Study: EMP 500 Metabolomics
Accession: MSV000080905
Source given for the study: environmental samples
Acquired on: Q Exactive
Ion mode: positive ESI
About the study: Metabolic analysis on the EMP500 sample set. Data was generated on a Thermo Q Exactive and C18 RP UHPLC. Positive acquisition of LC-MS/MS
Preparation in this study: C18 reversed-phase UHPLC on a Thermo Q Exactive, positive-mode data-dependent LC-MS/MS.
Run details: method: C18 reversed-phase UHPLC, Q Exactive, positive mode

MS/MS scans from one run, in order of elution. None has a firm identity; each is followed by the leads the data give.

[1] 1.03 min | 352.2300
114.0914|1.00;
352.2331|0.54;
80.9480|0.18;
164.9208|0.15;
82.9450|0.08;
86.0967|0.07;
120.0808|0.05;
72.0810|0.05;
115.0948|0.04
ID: Candidate ion formulas, none certain: C20H34NO2S+ (61% of fragment height). If right, neutral C20H33NO2S, [M+H]+. Under C20H34NO2S+: main product ions: 120.0808 C8H10N+, 114.0914 C6H12NO+, 86.0967 C5H12N+, 72.0810 C4H10N+.

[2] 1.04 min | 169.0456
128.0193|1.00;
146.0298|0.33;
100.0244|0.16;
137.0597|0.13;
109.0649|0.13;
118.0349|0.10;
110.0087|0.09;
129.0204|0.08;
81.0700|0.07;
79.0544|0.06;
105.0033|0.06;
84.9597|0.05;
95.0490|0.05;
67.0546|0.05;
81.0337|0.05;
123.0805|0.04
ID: Reads as magnesium adduct ion (MgC5H9N2O3+). A better scan would help confirm this. Confidence 0.91.

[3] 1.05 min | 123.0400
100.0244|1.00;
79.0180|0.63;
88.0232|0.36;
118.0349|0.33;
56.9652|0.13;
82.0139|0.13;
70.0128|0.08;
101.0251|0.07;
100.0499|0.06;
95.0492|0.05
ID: Unassigned.

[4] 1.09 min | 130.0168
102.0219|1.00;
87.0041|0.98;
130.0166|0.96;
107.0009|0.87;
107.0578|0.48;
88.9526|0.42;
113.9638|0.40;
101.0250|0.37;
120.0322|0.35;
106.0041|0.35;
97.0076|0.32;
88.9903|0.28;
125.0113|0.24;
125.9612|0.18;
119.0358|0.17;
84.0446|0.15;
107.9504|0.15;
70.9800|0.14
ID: Mass differences fit CO to 102.0219.

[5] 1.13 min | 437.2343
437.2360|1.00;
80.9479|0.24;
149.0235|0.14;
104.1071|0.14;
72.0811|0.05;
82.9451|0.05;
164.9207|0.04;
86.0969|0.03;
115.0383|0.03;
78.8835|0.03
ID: By mass alone: 104.1071 C5H14NO+, 86.0969 C5H12N+, 72.0811 C4H10N+. Commonly read as 104.1071 (choline), though other structures fit.

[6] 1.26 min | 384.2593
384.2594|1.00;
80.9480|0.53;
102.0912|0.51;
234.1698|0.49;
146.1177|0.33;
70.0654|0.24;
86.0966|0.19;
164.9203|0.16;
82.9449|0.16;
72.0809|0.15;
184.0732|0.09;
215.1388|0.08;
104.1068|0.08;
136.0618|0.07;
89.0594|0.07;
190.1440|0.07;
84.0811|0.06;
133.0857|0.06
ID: By mass alone: 146.1177 C7H16NO2+, 136.0618 C5H6N5+, 104.1068 C5H14NO+, 102.0912 C5H12NO+, 89.0594 C4H9O2+, 86.0966 C5H12N+, 84.0811 C5H10N+, 72.0809 C4H10N+, 70.0654 C4H8N+. Commonly read as 70.0654 (proline immonium), though other structures fit.

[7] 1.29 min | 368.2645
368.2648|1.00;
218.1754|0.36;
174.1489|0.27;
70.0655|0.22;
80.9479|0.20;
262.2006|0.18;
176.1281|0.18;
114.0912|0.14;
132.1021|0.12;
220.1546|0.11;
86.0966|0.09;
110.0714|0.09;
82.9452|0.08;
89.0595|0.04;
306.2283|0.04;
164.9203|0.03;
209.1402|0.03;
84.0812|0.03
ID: By mass alone: 174.1489 C9H20NO2+, 132.1021 C6H14NO2+, 114.0912 C6H12NO+, 110.0714 C5H8N3+, 89.0595 C4H9O2+, 86.0966 C5H12N+, 84.0812 C5H10N+, 70.0655 C4H8N+. Commonly read as 110.0714 (histidine immonium), 86.0966 (leucine or isoleucine immonium), 70.0655 (proline immonium), though other structures fit. Candidate ion formulas, none certain: C17H38NO7+ (75% of fragment height).

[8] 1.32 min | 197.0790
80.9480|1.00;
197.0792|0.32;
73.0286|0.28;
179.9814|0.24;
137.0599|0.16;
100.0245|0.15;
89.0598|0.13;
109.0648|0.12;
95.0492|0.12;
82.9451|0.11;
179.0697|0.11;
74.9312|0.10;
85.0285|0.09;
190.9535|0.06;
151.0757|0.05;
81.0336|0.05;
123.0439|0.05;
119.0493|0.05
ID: Mass differences fit H2O to 179.0697. By mass alone: 137.0599 C8H9O2+, 109.0648 C7H9O+, 95.0492 C6H7O+, 89.0598 C4H9O2+, 85.0285 C4H5O2+, 81.0336 C5H5O+, 73.0286 C3H5O2+.

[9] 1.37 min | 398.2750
398.2749|1.00 <precursor>;
204.1594|0.68 <C10H22NO3+>;
292.2114|0.27 <C14H30NO5+>;
104.1069|0.19 <C5H14NO+>;
184.0733|0.18 <C9H12O4+•>;
160.1332|0.16 <C8H18NO2+>;
89.0598|0.11 <C4H9O2+>;
98.0964|0.11 <C6H12N+>;
70.0654|0.08 <C4H8N+>;
73.0286|0.07 <C3H5O2+>;
72.0810|0.06 <C4H10N+>;
100.1119|0.05 <C6H14N+>;
86.0964|0.05 <C5H12N+>;
116.1068|0.05 <C6H14NO+>;
133.0861|0.05;
80.9480|0.04;
205.1629|0.03;
336.2372|0.03 <C16H34NO6+ (C2H6O2 lost)>
ID: [M+H]+ of C18H39NO8; best candidate, uncertain: CCN(CCOCCOCCOCCO)CCOCCOCCOCCO. A better scan would help confirm this. Confidence 0.55.
Candidates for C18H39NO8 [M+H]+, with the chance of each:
  CCN(CCOCCOCCOCCO)CCOCCOCCOCCO 55%
  other 45%

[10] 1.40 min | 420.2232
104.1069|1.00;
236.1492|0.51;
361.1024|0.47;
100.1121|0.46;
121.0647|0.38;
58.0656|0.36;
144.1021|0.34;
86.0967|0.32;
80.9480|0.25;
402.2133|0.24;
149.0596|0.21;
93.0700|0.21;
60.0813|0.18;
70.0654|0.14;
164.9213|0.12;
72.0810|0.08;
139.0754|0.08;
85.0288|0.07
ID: Mass differences fit H2O to 402.2133. By mass alone: 144.1021 C7H14NO2+, 139.0754 C8H11O2+, 121.0647 C8H9O+, 104.1069 C5H14NO+, 100.1121 C6H14N+, 93.0700 C7H9+, 86.0967 C5H12N+, 85.0288 C4H5O2+, 72.0810 C4H10N+, 70.0654 C4H8N+, 60.0813 C3H10N+, 58.0656 C3H8N+. Commonly read as 104.1069 (choline), 86.0967 (leucine or isoleucine immonium), though other structures fit.

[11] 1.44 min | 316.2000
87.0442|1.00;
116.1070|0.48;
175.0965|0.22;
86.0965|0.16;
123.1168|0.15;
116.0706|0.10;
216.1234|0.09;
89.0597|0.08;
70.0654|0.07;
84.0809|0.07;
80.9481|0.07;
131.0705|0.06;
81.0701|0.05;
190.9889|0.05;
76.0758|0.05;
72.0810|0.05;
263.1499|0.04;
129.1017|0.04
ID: By mass alone: 123.1168 C9H15+, 116.1070 C6H14NO+, 116.0706 C5H10NO2+, 89.0597 C4H9O2+, 87.0442 C4H7O2+, 86.0965 C5H12N+, 84.0809 C5H10N+, 81.0701 C6H9+, 70.0654 C4H8N+. Commonly read as 86.0965 (leucine or isoleucine immonium), though other structures fit.

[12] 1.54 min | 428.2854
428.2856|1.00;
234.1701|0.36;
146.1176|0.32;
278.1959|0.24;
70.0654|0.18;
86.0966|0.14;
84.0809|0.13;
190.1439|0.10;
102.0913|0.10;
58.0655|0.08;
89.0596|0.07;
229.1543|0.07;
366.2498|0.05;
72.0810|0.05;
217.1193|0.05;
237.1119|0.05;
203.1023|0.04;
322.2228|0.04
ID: Candidate ion formulas, none certain: C19H42NO9+ (82% of fragment height). Under C19H42NO9+: fragment formulas: 366.2498 C17H36NO7+, 322.2228 C15H32NO6+, 278.1959 C13H28NO5+, 234.1701 C11H24NO4+, 190.1439 C9H20NO3+, 89.0596 C4H9O2+.

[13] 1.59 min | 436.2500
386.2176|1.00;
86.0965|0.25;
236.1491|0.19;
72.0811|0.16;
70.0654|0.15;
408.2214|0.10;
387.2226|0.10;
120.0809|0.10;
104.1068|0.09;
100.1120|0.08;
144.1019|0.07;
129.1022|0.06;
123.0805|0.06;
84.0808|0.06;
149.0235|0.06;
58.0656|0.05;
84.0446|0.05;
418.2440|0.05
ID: By mass alone: 144.1019 C7H14NO2+, 129.1022 C6H13N2O+, 123.0805 C8H11O+, 120.0809 C8H10N+, 104.1068 C5H14NO+, 100.1120 C6H14N+, 86.0965 C5H12N+, 84.0808 C5H10N+, 84.0446 C4H6NO+, 72.0811 C4H10N+, 70.0654 C4H8N+, 58.0656 C3H8N+. Commonly read as 70.0654 (proline immonium), though other structures fit.

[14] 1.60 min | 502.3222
502.3229|1.00 <precursor>;
352.2328|0.34 <C16H34NO7+>;
308.2061|0.31 <C14H30NO6+>;
70.0655|0.23 <C4H8N+>;
86.0965|0.18 <C5H12N+>;
114.0912|0.18 <C6H12NO+>;
264.1803|0.16 <C12H26NO5+>;
89.0597|0.16 <C4H9O2+>;
440.2842|0.13 <C20H42NO9+ (C2H6O2 lost)>;
72.0811|0.12 <C4H10N+>;
246.1694|0.12 <C12H24NO4+>;
104.1072|0.11 <C5H14NO+>;
396.2601|0.10 <C18H38NO8+>;
290.1962|0.09;
220.1546|0.07 <C10H22NO4+>;
158.1175|0.07 <C8H16NO2+>;
96.0808|0.06 <C6H10N+>;
129.1023|0.06
ID: Likely formula C22H47NO11 ([M+H]+, ion C22H48NO11+). Confidence 0.77.

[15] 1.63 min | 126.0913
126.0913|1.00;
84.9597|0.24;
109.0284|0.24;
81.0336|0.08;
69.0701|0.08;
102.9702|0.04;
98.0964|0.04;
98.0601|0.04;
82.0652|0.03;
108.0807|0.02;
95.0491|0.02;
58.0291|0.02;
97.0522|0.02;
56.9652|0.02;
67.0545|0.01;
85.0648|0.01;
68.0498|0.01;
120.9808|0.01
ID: Likely formula C7H11NO ([M+H]+, ion C7H12NO+).

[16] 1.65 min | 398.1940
104.1070|1.00 <C5H14NO+>;
184.0734|0.88 <C5H15NO4P+>;
86.0965|0.33 <C5H12N+>;
398.1945|0.18 <precursor>;
72.0811|0.08 <C4H10N+>;
70.0654|0.07 <C4H8N+>;
95.0855|0.06 <C7H11+>;
380.1841|0.05 <C16H31NO7P+ (H2O lost)>;
89.0597|0.05 <C4H9O2+>;
60.0812|0.05 <C3H10N+>;
215.1275|0.05 <C11H19O4+>;
124.9999|0.05 <C2H6O4P+>;
199.1803|0.05
ID: A weak lead: LPC 8:1;O, C16H32NO8P, [M+H]+. Confidence 0.57.

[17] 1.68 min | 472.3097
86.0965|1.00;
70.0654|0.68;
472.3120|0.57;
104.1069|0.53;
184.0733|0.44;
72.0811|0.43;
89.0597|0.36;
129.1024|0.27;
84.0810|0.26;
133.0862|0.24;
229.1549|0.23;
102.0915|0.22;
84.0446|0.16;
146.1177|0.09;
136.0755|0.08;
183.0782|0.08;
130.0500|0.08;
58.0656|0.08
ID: By mass alone: 146.1177 C7H16NO2+, 136.0755 C8H10NO+, 130.0500 C5H8NO3+, 129.1024 C6H13N2O+, 104.1069 C5H14NO+, 102.0915 C5H12NO+, 89.0597 C4H9O2+, 86.0965 C5H12N+, 84.0810 C5H10N+, 84.0446 C4H6NO+, 72.0811 C4H10N+, 70.0654 C4H8N+, 58.0656 C3H8N+. Commonly read as 104.1069 (choline), 89.0597 (polyethylene glycol unit), 84.0810 (lysine or pipecolate immonium), though other structures fit.

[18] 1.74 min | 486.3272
486.3278|1.00 <precursor>;
248.1856|0.35 <C12H26NO4+>;
292.2114|0.29 <C14H30NO5+>;
336.2377|0.22 <C16H34NO6+>;
116.1070|0.20 <C6H14NO+>;
72.0811|0.15 <C4H10N+>;
70.0654|0.14 <C4H8N+>;
86.0965|0.14 <C5H12N+>;
98.0964|0.12 <C6H12N+>;
100.1120|0.12 <C6H14N+>;
89.0598|0.11 <C4H9O2+>;
160.1333|0.11 <C8H18NO2+>;
184.0732|0.10 <C9H12O4+•>;
114.0912|0.08 <C6H12NO+>;
104.1069|0.07 <C5H14NO+>;
204.1599|0.06 <C10H22NO3+>;
84.0809|0.05 <C5H10N+>;
129.1021|0.03
ID: Tentative composition C22H48NO10+. Confidence 0.67.
Candidates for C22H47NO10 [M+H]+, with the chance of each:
  CCN(CCOCCOCCOCCO)CCOCCOCCOCCOCCOCCO (in silico) 9%
  CCN(CCOCCOCCOCCOCCO)CCOCCOCCOCCOCCO (in silico) 7%
  other 84%

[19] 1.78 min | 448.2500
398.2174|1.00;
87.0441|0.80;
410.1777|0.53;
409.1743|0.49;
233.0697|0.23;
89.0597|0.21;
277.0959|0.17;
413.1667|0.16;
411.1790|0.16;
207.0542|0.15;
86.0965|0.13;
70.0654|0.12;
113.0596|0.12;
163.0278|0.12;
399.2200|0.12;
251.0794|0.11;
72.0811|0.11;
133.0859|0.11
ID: By mass alone: 113.0596 C6H9O2+, 89.0597 C4H9O2+, 87.0441 C4H7O2+, 86.0965 C5H12N+, 72.0811 C4H10N+, 70.0654 C4H8N+. Commonly read as 89.0597 (polyethylene glycol unit), though other structures fit.

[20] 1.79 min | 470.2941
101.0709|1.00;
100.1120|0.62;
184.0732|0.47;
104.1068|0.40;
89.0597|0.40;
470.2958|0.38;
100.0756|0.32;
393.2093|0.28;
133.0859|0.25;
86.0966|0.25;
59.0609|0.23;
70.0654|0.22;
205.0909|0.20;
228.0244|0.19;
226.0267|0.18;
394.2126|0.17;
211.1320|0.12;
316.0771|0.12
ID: By mass alone: 104.1068 C5H14NO+, 101.0709 C4H9N2O+, 100.1120 C6H14N+, 100.0756 C5H10NO+, 89.0597 C4H9O2+, 86.0966 C5H12N+, 70.0654 C4H8N+, 59.0609 C2H7N2+. Commonly read as 104.1068 (choline), 89.0597 (polyethylene glycol unit), 70.0654 (proline immonium), though other structures fit.

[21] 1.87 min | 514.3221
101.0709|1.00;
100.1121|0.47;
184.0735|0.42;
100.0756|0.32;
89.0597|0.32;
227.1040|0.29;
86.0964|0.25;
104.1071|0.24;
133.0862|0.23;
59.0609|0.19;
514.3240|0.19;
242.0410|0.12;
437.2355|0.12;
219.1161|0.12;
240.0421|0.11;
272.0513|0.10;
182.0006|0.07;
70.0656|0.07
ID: By mass alone: 104.1071 C5H14NO+, 101.0709 C4H9N2O+, 100.1121 C6H14N+, 100.0756 C5H10NO+, 89.0597 C4H9O2+, 86.0964 C5H12N+, 70.0656 C4H8N+, 59.0609 C2H7N2+. Commonly read as 104.1071 (choline), 89.0597 (polyethylene glycol unit), though other structures fit.

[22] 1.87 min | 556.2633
437.2359|1.00;
184.0732|0.71 <C5H15NO4P+>;
104.1069|0.32 <C5H14NO+>;
89.0598|0.27 <C4H9O2+>;
86.0965|0.22 <C5H12N+>;
133.0857|0.18;
70.0655|0.10 <C4H8N+>;
438.2393|0.09;
227.1044|0.08 <C8H20O5P+>;
142.1588|0.06 <C9H20N+>;
139.0159|0.06 <C3H8O4P+>;
486.1640|0.04;
125.9408|0.04;
403.3962|0.04;
124.9994|0.04 <C2H6O4P+>;
188.1844|0.04
ID: Likely formula C22H42N3O11P ([M+H]+, ion C22H43N3O11P+). Confidence 0.78.

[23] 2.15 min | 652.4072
89.0597|1.00 <C4H9O2+ from *CCOCCO>;
133.0858|0.58;
177.1121|0.15 <C8H17O4+ from *CCOCCOCCOCCO>;
87.0441|0.13 <C4H7O2+>
ID: [M+NH4]+ of C28H58O15, probably HO-PEG14-OH, OCCOCCOCCOCCOCCOCCOCCOCCOCCOCCOCCOCCOCCOCCO. Confidence 0.86.
Candidates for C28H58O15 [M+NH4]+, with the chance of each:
  HO-PEG14-OH, OCCOCCOCCOCCOCCOCCOCCOCCOCCOCCOCCOCCOCCOCCO 86%
  other 14%

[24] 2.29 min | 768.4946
89.0597|1.00 <C4H9O2+>;
133.0858|0.47;
87.0441|0.21 <C4H7O2+>;
177.1121|0.09 <C8H17O4+>;
90.0629|0.05;
131.0702|0.05 <C6H11O3+>
ID: Likely formula C34H70O17 ([M+NH4]+, ion C34H74NO17+). Confidence 0.83.
Candidates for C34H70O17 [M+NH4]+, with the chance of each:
  CCOCCOCCOCCOCCOCCOCCOCCOCCOCCOCCOCCOCCOCCOCCOCCOCCO (in silico) 14%
  other 86%

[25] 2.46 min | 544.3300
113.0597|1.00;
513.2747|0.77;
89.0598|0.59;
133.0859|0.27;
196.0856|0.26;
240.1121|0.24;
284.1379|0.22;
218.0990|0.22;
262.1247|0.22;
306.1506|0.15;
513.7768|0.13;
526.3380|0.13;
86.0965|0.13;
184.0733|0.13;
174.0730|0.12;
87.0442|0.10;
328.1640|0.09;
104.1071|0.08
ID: By mass alone: 113.0597 C6H9O2+, 104.1071 C5H14NO+, 89.0598 C4H9O2+, 87.0442 C4H7O2+, 86.0965 C5H12N+. Commonly read as 89.0598 (polyethylene glycol unit), though other structures fit.
